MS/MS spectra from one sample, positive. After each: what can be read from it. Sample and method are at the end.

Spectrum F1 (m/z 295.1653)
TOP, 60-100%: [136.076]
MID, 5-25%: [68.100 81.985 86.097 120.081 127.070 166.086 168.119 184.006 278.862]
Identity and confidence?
Best ion formula, uncertain: C15H23N2O4+. The call may need more than this one scan. Observed at 1.2 min.
Fragment ions: 166.086 C9H12NO2+; 136.076 C8H10NO+; 120.081 C8H10N+; 86.097 C5H12N+

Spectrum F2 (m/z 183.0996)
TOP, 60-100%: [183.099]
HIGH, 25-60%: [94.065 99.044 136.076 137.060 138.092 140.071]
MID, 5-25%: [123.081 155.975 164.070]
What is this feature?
Fragments with one fitting formula: 140.071 C7H10NO2+, 138.092 C8H12NO+, 137.060 C8H9O2+, 136.076 C8H10NO+. Observed at 0.7 min.

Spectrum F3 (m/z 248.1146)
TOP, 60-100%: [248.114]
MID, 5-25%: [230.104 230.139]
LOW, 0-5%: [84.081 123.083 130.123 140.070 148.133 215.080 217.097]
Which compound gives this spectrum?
Neutral losses: H2O to 230.104. Fragments with one fitting formula: 140.070 C7H10NO2+, 130.123 C7H16NO+, 84.081 C5H10N+. Observed at 0.7 min.

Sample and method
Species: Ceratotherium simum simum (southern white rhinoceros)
MS platform: Q Exactive
Sample: health: healthy; setting: zoo; material: feces; sex: female; extract: methanol-water (1:1); latitude and longitude as deposited: 32.88 N, 117.23 W; method: C18 reverse phase, positive ESI, Q Exactive
Dataset: SD Zoo - Rhino fecal samples 2019
Keywords: Rhino, fecal
